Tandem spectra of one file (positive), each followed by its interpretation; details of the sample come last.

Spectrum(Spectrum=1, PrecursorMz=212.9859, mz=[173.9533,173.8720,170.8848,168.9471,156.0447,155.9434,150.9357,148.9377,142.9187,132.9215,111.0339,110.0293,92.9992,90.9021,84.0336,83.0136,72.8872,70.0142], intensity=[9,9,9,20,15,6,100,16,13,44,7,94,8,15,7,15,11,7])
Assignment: Reads as inorganic or metal-containing ion. tR 9.9 min.

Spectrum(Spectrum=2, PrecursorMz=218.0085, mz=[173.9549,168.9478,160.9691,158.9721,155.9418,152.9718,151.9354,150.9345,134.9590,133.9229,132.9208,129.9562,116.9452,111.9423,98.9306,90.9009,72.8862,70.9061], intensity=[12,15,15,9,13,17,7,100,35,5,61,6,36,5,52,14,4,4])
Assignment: Reads as inorganic or metal-containing ion. tR 10.0 min.

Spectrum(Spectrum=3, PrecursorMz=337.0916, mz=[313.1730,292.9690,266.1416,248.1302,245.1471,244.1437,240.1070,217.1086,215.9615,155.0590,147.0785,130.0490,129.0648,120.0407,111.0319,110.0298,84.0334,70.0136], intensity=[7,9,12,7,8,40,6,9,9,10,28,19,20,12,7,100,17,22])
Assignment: Formula: undetermined. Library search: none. tR 9.9 min.

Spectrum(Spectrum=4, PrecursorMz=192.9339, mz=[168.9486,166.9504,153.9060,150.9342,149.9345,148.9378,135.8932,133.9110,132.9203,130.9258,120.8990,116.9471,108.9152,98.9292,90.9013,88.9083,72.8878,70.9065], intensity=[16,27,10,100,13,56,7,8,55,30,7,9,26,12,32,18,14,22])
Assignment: Reads as inorganic or metal-containing ion. tR 10.0 min.

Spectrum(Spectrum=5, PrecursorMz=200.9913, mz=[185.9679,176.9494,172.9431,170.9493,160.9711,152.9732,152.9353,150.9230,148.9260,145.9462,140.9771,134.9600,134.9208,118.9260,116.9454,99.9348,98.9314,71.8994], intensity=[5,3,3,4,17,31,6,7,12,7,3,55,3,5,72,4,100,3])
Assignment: Reads as inorganic or metal-containing ion. tR 9.9 min.

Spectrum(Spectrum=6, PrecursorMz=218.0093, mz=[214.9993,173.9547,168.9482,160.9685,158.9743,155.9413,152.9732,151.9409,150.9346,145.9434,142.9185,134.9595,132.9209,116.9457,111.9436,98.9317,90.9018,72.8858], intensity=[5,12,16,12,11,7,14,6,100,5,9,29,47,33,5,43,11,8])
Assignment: Reads as inorganic or metal-containing ion. tR 10.0 min.

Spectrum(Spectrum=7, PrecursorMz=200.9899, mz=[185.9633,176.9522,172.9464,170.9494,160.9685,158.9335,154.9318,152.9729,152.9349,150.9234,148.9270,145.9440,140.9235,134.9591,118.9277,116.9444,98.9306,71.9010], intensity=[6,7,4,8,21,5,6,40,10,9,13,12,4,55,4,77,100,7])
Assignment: Reads as inorganic or metal-containing ion. tR 10.0 min.

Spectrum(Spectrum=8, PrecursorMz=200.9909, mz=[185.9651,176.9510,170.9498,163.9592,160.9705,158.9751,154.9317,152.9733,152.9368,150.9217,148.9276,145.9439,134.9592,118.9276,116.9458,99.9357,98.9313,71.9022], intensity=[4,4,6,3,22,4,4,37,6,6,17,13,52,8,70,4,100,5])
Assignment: Reads as inorganic or metal-containing ion. tR 10.0 min.

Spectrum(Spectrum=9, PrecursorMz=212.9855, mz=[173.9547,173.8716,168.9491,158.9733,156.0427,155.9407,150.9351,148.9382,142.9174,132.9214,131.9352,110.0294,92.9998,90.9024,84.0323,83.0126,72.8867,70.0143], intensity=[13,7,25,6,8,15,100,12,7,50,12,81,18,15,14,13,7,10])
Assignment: Reads as inorganic or metal-containing ion. tR 9.9 min.

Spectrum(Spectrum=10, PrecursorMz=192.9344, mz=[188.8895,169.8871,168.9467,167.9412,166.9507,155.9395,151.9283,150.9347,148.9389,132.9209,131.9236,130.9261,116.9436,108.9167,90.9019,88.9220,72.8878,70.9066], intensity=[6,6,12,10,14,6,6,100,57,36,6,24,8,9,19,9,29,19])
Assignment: Reads as inorganic or metal-containing ion. tR 9.9 min.

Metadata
Acquired on: impact HD
Setting: growth temperature 30 C
Extract: methanol
Medium: DSMZ medium 535
Run type: medium control
Project: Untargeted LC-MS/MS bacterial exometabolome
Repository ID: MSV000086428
